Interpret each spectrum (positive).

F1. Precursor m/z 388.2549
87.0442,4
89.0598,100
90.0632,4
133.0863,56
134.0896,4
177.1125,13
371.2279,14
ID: Likely Octaethylene glycol, OCCOCCOCCOCCOCCOCCOCCOCCO (C16H34O9, [M+NH4]+). Class: Organooxygen compounds. Confidence 0.90. It comes off at 2.4 min.
Peaks:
89.0598 C4H9O2+ (piece *CCOCCO)
133.0863 C6H13O3+ (piece *CCOCCOCCO)
177.1125 C8H17O4+ (piece *CCOCCOCCOCCO)
371.2279 C16H35O9+ loss of NH3
Chance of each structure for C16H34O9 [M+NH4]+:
0.90 Octaethylene glycol, OCCOCCOCCOCCOCCOCCOCCOCCO
0.10 not listed

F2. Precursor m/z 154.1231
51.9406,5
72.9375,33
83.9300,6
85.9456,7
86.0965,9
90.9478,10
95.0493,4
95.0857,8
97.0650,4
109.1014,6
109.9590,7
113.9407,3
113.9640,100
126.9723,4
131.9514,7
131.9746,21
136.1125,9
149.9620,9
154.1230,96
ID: Ion formula probably C9H16NO+. A better scan would help confirm this. Much of the strong signal is not assigned to this ion. It comes off at 2.2 min.

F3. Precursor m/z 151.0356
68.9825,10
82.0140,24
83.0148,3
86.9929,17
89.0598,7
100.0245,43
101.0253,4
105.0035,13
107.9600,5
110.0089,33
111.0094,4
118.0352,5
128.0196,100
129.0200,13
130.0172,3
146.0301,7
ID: Probably not a sample metabolite as such: magnesium adduct ion, MgC5H7N2O2+. Confidence 0.79. It comes off at 2.1 min.

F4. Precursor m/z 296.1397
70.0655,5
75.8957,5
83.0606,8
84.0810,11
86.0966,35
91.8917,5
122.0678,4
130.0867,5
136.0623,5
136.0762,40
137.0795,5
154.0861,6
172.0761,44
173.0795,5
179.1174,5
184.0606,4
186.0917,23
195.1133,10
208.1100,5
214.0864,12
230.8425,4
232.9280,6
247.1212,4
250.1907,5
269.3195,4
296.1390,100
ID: C17H18N3O2+; most likely C17H17N3O2 as [M+H]+. No structure assigned. Class: Indoles and derivatives. Confidence 0.83. It comes off at 2.2 min.
Peaks:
70.0655 C4H8N+
83.0606 C4H7N2+
84.0810 C5H10N+
86.0966 C5H12N+
130.0867 C6H12NO2+
136.0762 C8H10NO+
154.0861 C8H12NO2+
172.0761 C11H10NO+
186.0917 C12H12NO+
214.0864 C13H12NO2+ loss of C4H6N2
296.1390 C17H18N3O2+ precursor
Chance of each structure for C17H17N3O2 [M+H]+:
0.15 Cc1nccn1CC1CCc2[nH]c3cc(O)ccc3c2C1=O
0.13 Cc1nccn1CC1CCc2[nH]c3ccc(O)cc3c2C1=O
0.07 Cc1nccn1CC1CCc2[nH]c3c(O)cccc3c2C1=O (in silico)
0.65 not listed

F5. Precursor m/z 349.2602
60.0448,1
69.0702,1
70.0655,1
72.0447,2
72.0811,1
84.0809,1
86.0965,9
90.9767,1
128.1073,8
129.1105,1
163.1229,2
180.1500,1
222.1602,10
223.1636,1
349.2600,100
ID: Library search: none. Tentative formulas, best first: C19H33N4O2+ 0.75. The first would be C19H32N4O2 as [M+H]+. Assuming C19H33N4O2+: fragments: 222.1602 C12H20N3O+, 180.1500 C10H18N3+, 163.1229 C10H15N2+, 128.1073 C7H14NO+, 86.0965 C5H12N+, 84.0809 C5H10N+, 72.0811 C4H10N+, 72.0447 C3H6NO+, 70.0655 C4H8N+, 69.0702 C5H9+, 60.0448 C2H6NO+. It comes off at 2.3 min.

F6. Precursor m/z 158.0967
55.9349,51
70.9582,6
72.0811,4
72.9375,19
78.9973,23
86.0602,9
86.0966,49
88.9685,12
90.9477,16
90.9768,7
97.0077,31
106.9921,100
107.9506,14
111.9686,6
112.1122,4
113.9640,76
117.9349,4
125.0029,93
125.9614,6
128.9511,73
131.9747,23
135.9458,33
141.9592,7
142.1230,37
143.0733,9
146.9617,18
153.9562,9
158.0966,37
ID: Composition C11H12N+; not identified further. May be an in-source fragment. Much of the strong signal is not assigned to this ion. It comes off at 2.4 min.

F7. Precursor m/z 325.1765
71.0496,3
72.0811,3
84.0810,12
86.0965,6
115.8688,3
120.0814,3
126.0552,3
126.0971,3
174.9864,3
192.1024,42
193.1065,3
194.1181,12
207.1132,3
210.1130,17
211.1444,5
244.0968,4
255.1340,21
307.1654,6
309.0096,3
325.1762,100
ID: Ion formula probably C16H25N2O5+. A better scan would help confirm this. Confidence 0.83. It comes off at 2.1 min.
Peaks:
71.0496 C4H7O+
72.0811 C4H10N+
84.0810 C5H10N+
86.0965 C5H12N+
120.0814 C8H10N+
126.0552 C6H8NO2+
192.1024 C11H14NO2+
194.1181 C11H16NO2+
207.1132 C11H15N2O2+
210.1130 C11H16NO3+
211.1444 C11H19N2O2+
244.0968 C14H14NO3+ loss of C2H11NO2
255.1340 C12H19N2O4+ loss of C4H6O
307.1654 C16H23N2O4+ loss of H2O
325.1762 C16H25N2O5+ precursor

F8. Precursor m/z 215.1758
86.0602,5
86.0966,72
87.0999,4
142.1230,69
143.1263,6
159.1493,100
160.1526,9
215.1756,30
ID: Likely N-[5-(propanoylamino)pentyl]propanamide, CCC(=O)NCCCCCNC(=O)CC (C11H22N2O2, [M+H]+). Class: Carboxylic acids and derivatives. Confidence 0.74. It comes off at 2.2 min.
Peaks:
86.0602 C4H8NO+ (piece *CNC(=O)CC)
86.0966 C5H12N+
142.1230 C8H16NO+ (piece *CCCCCNC(=O)CC)
159.1493 C8H19N2O+ (piece *NCCCCCNC(=O)CC)
215.1756 C11H23N2O2+ precursor
Chance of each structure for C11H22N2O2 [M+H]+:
0.74 N-[5-(propanoylamino)pentyl]propanamide, CCC(=O)NCCCCCNC(=O)CC
0.26 not listed

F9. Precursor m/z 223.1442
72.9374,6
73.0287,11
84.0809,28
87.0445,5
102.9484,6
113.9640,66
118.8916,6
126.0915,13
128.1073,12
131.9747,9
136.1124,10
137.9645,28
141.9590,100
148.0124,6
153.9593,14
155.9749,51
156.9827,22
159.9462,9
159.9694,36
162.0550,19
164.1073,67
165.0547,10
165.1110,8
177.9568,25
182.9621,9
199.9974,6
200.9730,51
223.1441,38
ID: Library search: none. Formula: undetermined. Small ions: 164.1073 C10H14NO+, 136.1124 C9H14N+, 128.1073 C7H14NO+, 126.0915 C7H12NO+, 87.0445 C4H7O2+, 84.0809 C5H10N+, 73.0287 C3H5O2+. It comes off at 2.3 min.

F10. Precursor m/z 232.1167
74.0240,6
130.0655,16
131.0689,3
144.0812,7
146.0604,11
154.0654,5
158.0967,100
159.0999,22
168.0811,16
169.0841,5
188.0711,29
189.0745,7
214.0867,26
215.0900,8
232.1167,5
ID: [M+H]+ of C13H14N2O2; best candidate, uncertain: Tetrahydroharman-3-carboxylic acid, CC1NC(C(=O)O)Cc2c1[nH]c1ccccc21. Class: Harmala alkaloids. What was isolated is the M+1 isotope of that ion. Confidence 0.69. It comes off at 2.4 min.

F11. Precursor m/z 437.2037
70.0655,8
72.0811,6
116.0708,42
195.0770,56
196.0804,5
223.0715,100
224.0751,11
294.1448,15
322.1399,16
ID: Ion formula probably C20H29N4O7+. Confidence 0.58. It comes off at 2.2 min.
Peaks:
70.0655 C4H8N+
72.0811 C4H10N+
116.0708 C5H10NO2+
195.0770 C9H11N2O3+
223.0715 C10H11N2O4+
294.1448 C14H20N3O4+
322.1399 C15H20N3O5+

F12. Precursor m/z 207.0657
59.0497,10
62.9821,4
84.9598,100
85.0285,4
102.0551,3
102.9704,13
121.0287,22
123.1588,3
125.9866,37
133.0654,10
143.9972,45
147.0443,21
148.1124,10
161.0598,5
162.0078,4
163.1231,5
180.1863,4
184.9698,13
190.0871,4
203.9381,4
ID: Probably not a sample metabolite as such: calcium adduct ion, CaC5H15N2O4+. Confidence 0.91. It comes off at 2.2 min.

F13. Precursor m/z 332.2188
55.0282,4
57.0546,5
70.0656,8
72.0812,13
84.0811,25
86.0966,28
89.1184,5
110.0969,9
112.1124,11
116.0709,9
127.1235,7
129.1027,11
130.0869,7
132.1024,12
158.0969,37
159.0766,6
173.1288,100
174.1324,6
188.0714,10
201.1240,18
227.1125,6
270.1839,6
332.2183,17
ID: Ion formula probably C15H30N3O5+. Confidence 0.75. It comes off at 2.2 min.
Peaks:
70.0656 C4H8N+
72.0812 C4H10N+
84.0811 C5H10N+
86.0966 C5H12N+
110.0969 C7H12N+
112.1124 C7H14N+
116.0709 C5H10NO2+
127.1235 C7H15N2+
129.1027 C6H13N2O+
130.0869 C6H12NO2+
132.1024 C6H14NO2+
158.0969 C11H12N+
159.0766 C6H11N2O3+
173.1288 C8H17N2O2+
201.1240 C9H17N2O3+
332.2183 C15H30N3O5+ precursor
Chance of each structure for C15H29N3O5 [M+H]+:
0.13 Ser-Leu-Leu, CC(C)CC(NC(=O)C(CC(C)C)NC(=O)C(N)CO)C(=O)O
0.12 Ser-Ile-Ile, CCC(C)C(NC(=O)C(NC(=O)C(N)CO)C(C)CC)C(=O)O
0.11 Ser-Ile-Leu, CCC(C)C(NC(=O)C(N)CO)C(=O)NC(CC(C)C)C(=O)O
0.07 Ser-Leu-Ile, CCC(C)C(NC(=O)C(CC(C)C)NC(=O)C(N)CO)C(=O)O
0.07 Thr-Val-Ile, CCC(C)C(NC(=O)C(NC(=O)C(N)C(C)O)C(C)C)C(=O)O
0.50 not listed

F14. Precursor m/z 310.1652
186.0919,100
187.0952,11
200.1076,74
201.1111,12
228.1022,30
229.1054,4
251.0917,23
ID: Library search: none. Tentative formulas, best first: C16H24NO5+ 0.26. Neutral losses: C3H9N to 251.0917. It comes off at 2.4 min.

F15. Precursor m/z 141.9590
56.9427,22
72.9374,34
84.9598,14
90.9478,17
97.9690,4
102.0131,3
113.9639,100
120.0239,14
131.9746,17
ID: Likely inorganic or metal-containing ion. Confidence 0.80. It comes off at 2.3 min.

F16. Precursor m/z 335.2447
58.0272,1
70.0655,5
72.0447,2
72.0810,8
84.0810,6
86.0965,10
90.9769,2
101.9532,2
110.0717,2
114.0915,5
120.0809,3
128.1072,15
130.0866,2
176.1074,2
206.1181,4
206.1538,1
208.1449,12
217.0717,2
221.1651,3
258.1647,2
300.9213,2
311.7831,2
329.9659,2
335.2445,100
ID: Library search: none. Tentative formulas, best first: C18H31N4O2+ 0.31. Small ions: 130.0866 C6H12NO2+, 128.1072 C7H14NO+, 120.0809 C8H10N+, 114.0915 C6H12NO+, 110.0717 C5H8N3+, 86.0965 C5H12N+, 84.0810 C5H10N+, 72.0810 C4H10N+, 72.0447 C3H6NO+, 70.0655 C4H8N+. It comes off at 2.1 min.

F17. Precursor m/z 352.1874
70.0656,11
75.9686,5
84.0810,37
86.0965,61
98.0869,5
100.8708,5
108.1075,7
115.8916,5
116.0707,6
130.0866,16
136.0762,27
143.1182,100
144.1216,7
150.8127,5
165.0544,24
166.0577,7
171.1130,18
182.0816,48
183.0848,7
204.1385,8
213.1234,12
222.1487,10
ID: [M+H]+ of C17H25N3O5; a weak lead is Gly-Ile-Tyr, CCC(C)C(NC(=O)CN)C(=O)NC(Cc1ccc(O)cc1)C(=O)O or something close to it. Confidence 0.52. It comes off at 2.3 min.
Peaks:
70.0656 C4H8N+
84.0810 C5H10N+
86.0965 C5H12N+
116.0707 C5H10NO2+
130.0866 C6H12NO2+
136.0762 C8H10NO+
143.1182 C7H15N2O+
165.0544 C9H9O3+
171.1130 C8H15N2O2+
182.0816 C9H12NO3+
204.1385 C13H18NO+
213.1234 C10H17N2O3+
222.1487 C13H20NO2+
Chance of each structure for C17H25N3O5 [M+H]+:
0.20 Gly-Leu-Tyr, CC(C)CC(NC(=O)CN)C(=O)NC(Cc1ccc(O)cc1)C(=O)O
0.12 Gly-Ile-Tyr, CCC(C)C(NC(=O)CN)C(=O)NC(Cc1ccc(O)cc1)C(=O)O
0.68 not listed

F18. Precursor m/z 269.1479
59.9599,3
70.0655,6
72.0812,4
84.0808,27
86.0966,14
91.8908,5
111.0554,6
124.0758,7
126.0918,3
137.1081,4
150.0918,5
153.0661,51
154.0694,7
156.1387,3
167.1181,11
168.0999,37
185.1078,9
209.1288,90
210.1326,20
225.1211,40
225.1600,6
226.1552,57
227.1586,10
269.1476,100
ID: C11H22N2NaO4+; most likely C11H22N2O4 as [M+Na]+. No structure assigned. Class: Carboxylic acids and derivatives. A better scan would help confirm this. Confidence 0.72. It comes off at 2.3 min.
Peaks:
70.0655 C4H8N+
72.0812 C4H10N+
84.0808 C5H10N+
86.0966 C5H12N+
111.0554 C5H7N2O+
124.0758 C7H10NO+
137.1081 C8H13N2+
150.0918 C9H12NO+
167.1181 C9H15N2O+
168.0999 C7H15NNaO2+
209.1288 C11H17N2O2+ loss of H5NaO2
225.1211 C9H18N2NaO3+ loss of C2H4O
269.1476 C11H22N2NaO4+ precursor

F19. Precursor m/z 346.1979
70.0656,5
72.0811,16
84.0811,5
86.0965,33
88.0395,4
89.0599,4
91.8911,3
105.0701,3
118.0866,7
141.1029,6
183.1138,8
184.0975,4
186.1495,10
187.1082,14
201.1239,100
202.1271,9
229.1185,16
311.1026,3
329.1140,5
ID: [M+H]+ of C15H27N3O6; a weak lead is Asp-Leu-Val, CC(C)CC(NC(=O)C(N)CC(=O)O)C(=O)NC(C(=O)O)C(C)C or something close to it. Confidence 0.52. It comes off at 2.3 min.
Peaks:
70.0656 C4H8N+
72.0811 C4H10N+
84.0811 C5H10N+
86.0965 C5H12N+
89.0599 C4H9O2+
118.0866 C5H12NO2+
141.1029 C7H13N2O+
183.1138 C9H15N2O2+
184.0975 C9H14NO3+
186.1495 C10H20NO2+
187.1082 C8H15N2O3+
201.1239 C9H17N2O3+
229.1185 C10H17N2O4+
Chance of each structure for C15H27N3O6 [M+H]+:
0.08 Asp-Leu-Val, CC(C)CC(NC(=O)C(N)CC(=O)O)C(=O)NC(C(=O)O)C(C)C
0.07 Asp-Ile-Val, CCC(C)C(NC(=O)C(N)CC(=O)O)C(=O)NC(C(=O)O)C(C)C
0.85 not listed

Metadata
Sample origin: Homo sapiens
MS platform: Q Exactive
Preparation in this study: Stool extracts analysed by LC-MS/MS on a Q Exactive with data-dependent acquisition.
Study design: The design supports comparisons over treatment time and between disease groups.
Run details: time: week 14; material: feces; clinical group: Crohn's disease
Dataset: Untargeted Metabolomics Samples UCSD
Accession: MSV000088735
